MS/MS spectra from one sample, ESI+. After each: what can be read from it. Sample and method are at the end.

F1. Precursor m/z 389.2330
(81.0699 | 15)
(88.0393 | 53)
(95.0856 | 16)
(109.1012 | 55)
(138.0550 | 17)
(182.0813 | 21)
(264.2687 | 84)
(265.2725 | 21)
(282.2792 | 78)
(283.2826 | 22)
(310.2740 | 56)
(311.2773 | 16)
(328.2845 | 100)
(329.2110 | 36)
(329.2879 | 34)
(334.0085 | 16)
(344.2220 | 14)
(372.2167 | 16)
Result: Best ion formula, uncertain: C23H33O5+. A better scan would help confirm this. Much of the strong signal is not assigned to this ion. Retention 336 s.

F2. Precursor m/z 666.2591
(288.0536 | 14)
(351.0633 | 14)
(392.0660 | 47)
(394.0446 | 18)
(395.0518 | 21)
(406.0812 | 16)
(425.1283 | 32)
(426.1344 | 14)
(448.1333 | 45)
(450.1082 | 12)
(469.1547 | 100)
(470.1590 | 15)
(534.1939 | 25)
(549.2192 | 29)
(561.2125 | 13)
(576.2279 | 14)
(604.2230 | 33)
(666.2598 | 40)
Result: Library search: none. No formula scored well. Retention 340 s.

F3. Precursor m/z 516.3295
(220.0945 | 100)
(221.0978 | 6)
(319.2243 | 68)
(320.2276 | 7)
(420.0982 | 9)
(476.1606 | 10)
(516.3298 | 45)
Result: C28H47NNaO6+; most likely C28H47NO6 as [M+Na]+. No structure assigned. Estimated probability 0.81. Retention 360 s.
Peak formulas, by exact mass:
  220.0945 = C10H15NNaO3+
  319.2243 = C18H32NaO3+
  516.3298 = C28H47NNaO6+ precursor

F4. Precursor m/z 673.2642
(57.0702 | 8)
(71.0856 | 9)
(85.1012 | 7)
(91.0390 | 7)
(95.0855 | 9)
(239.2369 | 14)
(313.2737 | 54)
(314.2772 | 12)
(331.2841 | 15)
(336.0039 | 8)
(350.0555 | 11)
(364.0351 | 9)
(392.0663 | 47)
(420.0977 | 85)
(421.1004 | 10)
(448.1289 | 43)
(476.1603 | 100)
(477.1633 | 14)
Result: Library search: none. No formula scored well. Low-mass fragments fit 95.0855 C7H11+, 91.0390 C3H7O3+, 85.1012 C6H13+, 71.0856 C5H11+, 57.0702 C4H9+. Retention 372 s.

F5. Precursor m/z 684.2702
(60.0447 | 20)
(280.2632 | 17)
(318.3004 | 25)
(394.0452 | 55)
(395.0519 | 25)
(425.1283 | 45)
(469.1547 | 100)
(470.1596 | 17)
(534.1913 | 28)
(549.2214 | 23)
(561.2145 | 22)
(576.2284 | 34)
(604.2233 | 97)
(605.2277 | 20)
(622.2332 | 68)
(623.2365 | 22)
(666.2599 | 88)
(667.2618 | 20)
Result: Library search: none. No formula scored well. Neutral losses: H2O to 666.2599. Low-mass fragments fit 60.0447 C2H6NO+. Retention 350 s.

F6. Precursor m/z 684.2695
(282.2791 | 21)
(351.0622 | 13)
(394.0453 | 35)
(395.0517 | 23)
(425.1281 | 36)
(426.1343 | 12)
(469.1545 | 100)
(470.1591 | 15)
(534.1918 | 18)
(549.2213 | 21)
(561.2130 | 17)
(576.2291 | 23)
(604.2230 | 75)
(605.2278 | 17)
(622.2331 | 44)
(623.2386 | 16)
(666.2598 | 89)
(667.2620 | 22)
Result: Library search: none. No formula scored well. Neutral losses: H2O to 666.2598. Retention 366 s.

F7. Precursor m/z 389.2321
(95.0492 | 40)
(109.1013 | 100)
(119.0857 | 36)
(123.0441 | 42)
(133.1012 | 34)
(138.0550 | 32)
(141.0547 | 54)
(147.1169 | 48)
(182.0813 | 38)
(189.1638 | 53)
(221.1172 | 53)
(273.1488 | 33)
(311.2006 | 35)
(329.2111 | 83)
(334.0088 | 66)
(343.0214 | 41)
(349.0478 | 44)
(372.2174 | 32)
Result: C23H33O5+; most likely C23H32O5 as [M+H]+. No structure assigned. Likely class: Prenol lipids. Estimated probability 0.79. Retention 325 s.
Peak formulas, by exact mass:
  95.0492 = C6H7O+
  109.1013 = C8H13+
  119.0857 = C9H11+
  123.0441 = C7H7O2+
  133.1012 = C10H13+
  141.0547 = C7H9O3+
  147.1169 = C11H15+
  189.1638 = C14H21+
  221.1172 = C13H17O3+
  273.1488 = C17H21O3+
  311.2006 = C21H27O2+
  329.2111 = C21H29O3+

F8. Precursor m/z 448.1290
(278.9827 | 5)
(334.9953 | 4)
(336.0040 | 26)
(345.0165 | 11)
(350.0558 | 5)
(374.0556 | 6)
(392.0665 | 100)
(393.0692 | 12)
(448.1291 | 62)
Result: Likely metal adduct ion. Estimated probability 0.50. Retention 373 s.

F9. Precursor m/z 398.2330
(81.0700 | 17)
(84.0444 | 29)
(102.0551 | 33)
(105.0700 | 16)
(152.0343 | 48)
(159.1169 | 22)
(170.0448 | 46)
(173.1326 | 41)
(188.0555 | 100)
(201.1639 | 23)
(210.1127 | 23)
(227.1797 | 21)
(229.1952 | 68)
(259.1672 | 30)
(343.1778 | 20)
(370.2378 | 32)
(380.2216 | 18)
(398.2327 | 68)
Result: C24H32NO4+; most likely C24H31NO4 as [M+H]+. No structure assigned. Likely class: Pyrrolines. Estimated probability 0.90. Retention 375 s.
Peak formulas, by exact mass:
  81.0700 = C6H9+
  84.0444 = C4H6NO+
  102.0551 = C4H8NO2+
  105.0700 = C8H9+
  152.0343 = C7H6NO3+
  159.1169 = C12H15+
  170.0448 = C7H8NO4+
  173.1326 = C13H17+
  201.1639 = C15H21+
  210.1127 = C11H16NO3+
  227.1797 = C17H23+
  229.1952 = C17H25+
  343.1778 = C20H25NO4+•
  370.2378 = C23H32NO3+
  380.2216 = C24H30NO3+
  398.2327 = C24H32NO4+ precursor
Candidates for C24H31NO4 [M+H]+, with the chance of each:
  Altercrasin E, CC=CC1C=C2C=CC3CC(C)CCC3C2(C)C(=O)C12C(=O)NC(C(C)O)C2=O (0.15)
  CC=CC=CC1C=CC2CC(C)C=CC2C1(C)C(O)=C1C(=O)NC(C(C)O)C1=O (in silico) (0.10)
  none of these (0.75)

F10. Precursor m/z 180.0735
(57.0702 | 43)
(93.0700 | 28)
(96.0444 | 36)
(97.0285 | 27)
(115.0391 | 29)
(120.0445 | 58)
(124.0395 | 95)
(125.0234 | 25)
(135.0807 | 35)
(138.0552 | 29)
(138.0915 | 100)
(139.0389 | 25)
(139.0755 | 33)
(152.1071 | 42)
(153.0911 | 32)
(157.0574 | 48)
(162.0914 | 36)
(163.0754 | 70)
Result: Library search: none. No formula scored well. Low-mass fragments fit 97.0285 C5H5O2+, 96.0444 C5H6NO+, 57.0702 C4H9+. Retention 351 s.

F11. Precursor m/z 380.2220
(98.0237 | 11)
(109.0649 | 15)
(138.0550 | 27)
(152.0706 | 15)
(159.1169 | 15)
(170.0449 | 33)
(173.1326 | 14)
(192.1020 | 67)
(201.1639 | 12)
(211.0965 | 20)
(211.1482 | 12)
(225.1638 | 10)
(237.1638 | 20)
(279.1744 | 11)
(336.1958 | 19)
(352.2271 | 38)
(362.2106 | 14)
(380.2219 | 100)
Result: The ion is C24H30NO3+. A better scan would help confirm this. Estimated probability 0.93. Retention 335 s.
Peak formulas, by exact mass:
  98.0237 = C4H4NO2+
  109.0649 = C7H9O+
  138.0550 = C7H8NO2+
  152.0706 = C8H10NO2+
  159.1169 = C12H15+
  173.1326 = C13H17+
  192.1020 = C11H14NO2+
  201.1639 = C15H21+
  211.1482 = C16H19+
  225.1638 = C17H21+
  237.1638 = C18H21+
  279.1744 = C20H23O+
  336.1958 = C22H26NO2+
  352.2271 = C23H30NO2+
  362.2106 = C24H28NO2+
  380.2219 = C24H30NO3+ precursor

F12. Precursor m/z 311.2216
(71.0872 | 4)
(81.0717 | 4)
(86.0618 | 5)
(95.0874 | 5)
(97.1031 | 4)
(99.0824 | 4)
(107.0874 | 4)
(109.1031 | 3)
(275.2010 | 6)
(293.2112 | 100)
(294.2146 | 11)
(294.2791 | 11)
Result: C18H31O4+; most likely C18H30O4 as [M+H]+. No structure assigned. A better scan would help confirm this. Estimated probability 0.78. Retention 372 s.
Peak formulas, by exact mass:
  275.2010 = C18H27O2+
  293.2112 = C18H29O3+

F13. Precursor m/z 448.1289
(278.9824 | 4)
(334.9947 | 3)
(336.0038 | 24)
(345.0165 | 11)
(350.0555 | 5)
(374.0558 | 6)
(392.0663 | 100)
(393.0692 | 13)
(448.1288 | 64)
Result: Likely metal adduct ion. Estimated probability 0.50. Retention 330 s.

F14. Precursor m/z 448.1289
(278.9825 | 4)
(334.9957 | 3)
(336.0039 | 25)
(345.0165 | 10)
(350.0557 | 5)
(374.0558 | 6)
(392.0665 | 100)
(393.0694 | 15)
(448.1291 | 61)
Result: Likely metal adduct ion. Estimated probability 0.50. Retention 351 s.

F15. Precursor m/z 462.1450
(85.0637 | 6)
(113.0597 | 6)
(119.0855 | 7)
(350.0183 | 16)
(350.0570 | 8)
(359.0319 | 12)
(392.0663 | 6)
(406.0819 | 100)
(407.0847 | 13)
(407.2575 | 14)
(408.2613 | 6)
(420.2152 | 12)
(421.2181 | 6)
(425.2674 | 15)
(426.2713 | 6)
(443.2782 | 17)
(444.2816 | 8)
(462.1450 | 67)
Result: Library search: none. No formula scored well. Neutral losses: C4H8 to 406.0819. Low-mass fragments fit 119.0855 C9H11+, 113.0597 C6H9O2+. Retention 331 s.

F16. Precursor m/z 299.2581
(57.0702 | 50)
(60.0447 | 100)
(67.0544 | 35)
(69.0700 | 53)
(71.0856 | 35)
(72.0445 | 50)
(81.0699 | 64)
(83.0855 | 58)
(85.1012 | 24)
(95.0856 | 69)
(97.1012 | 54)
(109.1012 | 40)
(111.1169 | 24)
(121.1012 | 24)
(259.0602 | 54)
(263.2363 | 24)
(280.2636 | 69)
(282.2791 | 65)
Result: C18H35O3+; most likely C18H34O3 as [M+H]+. No structure assigned. Estimated probability 0.75. Retention 364 s.
Peak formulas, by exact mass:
  57.0702 = C4H9+
  67.0544 = C5H7+
  69.0700 = C5H9+
  71.0856 = C5H11+
  81.0699 = C6H9+
  83.0855 = C6H11+
  85.1012 = C6H13+
  95.0856 = C7H11+
  97.1012 = C7H13+
  109.1012 = C8H13+
  111.1169 = C8H15+
  121.1012 = C9H13+
  263.2363 = C18H31O+
Candidates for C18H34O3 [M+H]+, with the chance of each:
  FA 18:1+1O, CCCCCCCCC1OC1CCCCCCCC(=O)O (0.08)
  none of these (0.92)

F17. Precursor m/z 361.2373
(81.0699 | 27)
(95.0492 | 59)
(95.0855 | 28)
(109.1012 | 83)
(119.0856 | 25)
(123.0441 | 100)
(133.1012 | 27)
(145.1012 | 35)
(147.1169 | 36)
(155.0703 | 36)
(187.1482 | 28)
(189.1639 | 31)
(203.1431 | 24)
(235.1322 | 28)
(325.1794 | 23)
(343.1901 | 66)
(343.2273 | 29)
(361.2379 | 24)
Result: C22H33O4+; most likely C22H32O4 as [M+H]+. No structure assigned. Likely class: Prenol lipids. Estimated probability 0.79. Retention 332 s.
Peak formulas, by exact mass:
  81.0699 = C6H9+
  95.0492 = C6H7O+
  95.0855 = C7H11+
  109.1012 = C8H13+
  119.0856 = C9H11+
  123.0441 = C7H7O2+
  133.1012 = C10H13+
  145.1012 = C11H13+
  147.1169 = C11H15+
  155.0703 = C8H11O3+
  187.1482 = C14H19+
  189.1639 = C14H21+
  203.1431 = C14H19O+
  235.1322 = C14H19O3+
  343.2273 = C22H31O3+
  361.2379 = C22H33O4+ precursor

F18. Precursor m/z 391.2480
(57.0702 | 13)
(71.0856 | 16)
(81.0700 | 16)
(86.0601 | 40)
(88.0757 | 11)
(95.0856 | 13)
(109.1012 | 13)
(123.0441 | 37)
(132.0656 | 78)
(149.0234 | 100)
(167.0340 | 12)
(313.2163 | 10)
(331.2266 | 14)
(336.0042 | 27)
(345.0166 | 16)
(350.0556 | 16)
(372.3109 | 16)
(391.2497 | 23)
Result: C23H35O5+; most likely C23H34O5 as [M+H]+. No structure assigned. Estimated probability 0.79. Retention 361 s.
Peak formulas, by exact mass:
  57.0702 = C4H9+
  71.0856 = C5H11+
  81.0700 = C6H9+
  95.0856 = C7H11+
  109.1012 = C8H13+
  123.0441 = C7H7O2+
  149.0234 = C8H5O3+
  167.0340 = C8H7O4+
  313.2163 = C21H29O2+
  331.2266 = C21H31O3+
  391.2497 = C23H35O5+ precursor

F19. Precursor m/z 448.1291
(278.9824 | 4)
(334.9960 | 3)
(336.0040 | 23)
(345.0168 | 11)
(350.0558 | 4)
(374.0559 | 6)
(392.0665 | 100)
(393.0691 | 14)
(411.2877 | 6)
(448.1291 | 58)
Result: Likely metal adduct ion. Estimated probability 0.50. Retention 362 s.

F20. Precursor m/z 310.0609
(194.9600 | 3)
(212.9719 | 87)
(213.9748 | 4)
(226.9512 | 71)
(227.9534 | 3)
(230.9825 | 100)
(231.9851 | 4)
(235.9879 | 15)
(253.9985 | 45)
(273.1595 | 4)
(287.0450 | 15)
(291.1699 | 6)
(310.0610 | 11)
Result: Likely inorganic or metal-containing ion. Estimated probability 0.80. Retention 347 s.

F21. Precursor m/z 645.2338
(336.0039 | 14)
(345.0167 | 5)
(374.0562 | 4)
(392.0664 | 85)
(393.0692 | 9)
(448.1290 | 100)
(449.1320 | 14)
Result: Best ion formula, uncertain: C33H39O13+. The selected precursor is its M+2 isotope peak. Retention 354 s.

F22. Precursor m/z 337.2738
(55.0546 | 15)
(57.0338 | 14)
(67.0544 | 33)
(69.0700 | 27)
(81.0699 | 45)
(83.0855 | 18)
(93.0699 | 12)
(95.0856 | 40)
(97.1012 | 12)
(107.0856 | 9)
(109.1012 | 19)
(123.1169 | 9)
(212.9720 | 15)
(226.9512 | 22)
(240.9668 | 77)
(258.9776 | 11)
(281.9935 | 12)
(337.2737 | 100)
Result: The ion is C21H37O3+. Estimated probability 1.00. Retention 373 s.
Peak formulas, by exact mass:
  55.0546 = C4H7+
  57.0338 = C3H5O+
  67.0544 = C5H7+
  69.0700 = C5H9+
  81.0699 = C6H9+
  83.0855 = C6H11+
  93.0699 = C7H9+
  95.0856 = C7H11+
  97.1012 = C7H13+
  107.0856 = C8H11+
  109.1012 = C8H13+
  123.1169 = C9H15+
  337.2737 = C21H37O3+ precursor

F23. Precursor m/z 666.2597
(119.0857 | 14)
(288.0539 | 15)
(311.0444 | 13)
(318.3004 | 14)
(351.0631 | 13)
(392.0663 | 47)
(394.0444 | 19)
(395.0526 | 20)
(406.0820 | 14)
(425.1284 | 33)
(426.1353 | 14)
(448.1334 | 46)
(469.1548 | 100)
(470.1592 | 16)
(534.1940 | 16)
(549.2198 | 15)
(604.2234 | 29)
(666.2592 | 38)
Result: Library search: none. No formula scored well. Low-mass fragments fit 119.0857 C9H11+. Retention 351 s.

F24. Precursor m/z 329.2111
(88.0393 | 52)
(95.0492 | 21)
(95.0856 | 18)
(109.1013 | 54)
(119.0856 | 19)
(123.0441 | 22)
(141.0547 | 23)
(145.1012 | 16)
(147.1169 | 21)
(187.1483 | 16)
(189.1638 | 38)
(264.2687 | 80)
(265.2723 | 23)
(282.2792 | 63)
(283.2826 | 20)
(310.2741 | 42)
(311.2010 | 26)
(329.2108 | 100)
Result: The ion is C21H29O3+. Estimated probability 0.99. Retention 338 s.
Peak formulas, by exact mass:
  95.0492 = C6H7O+
  95.0856 = C7H11+
  109.1013 = C8H13+
  119.0856 = C9H11+
  123.0441 = C7H7O2+
  141.0547 = C7H9O3+
  145.1012 = C11H13+
  147.1169 = C11H15+
  187.1483 = C14H19+
  189.1638 = C14H21+
  311.2010 = C21H27O2+
  329.2108 = C21H29O3+ precursor

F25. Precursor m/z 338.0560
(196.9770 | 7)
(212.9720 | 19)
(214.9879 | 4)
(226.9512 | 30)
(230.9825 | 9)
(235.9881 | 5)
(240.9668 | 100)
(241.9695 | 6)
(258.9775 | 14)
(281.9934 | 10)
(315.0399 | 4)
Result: Likely inorganic or metal-containing ion. Estimated probability 0.80. Retention 344 s.

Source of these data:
Organism: Alternaria
Instrument: Q Exactive
Study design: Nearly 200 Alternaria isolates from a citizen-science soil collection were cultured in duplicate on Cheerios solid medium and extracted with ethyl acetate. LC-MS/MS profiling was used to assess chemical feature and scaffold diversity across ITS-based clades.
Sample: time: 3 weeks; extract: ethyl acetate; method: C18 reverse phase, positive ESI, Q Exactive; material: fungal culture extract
Title: Chemical and Genetic Fungal Diversity
Accession: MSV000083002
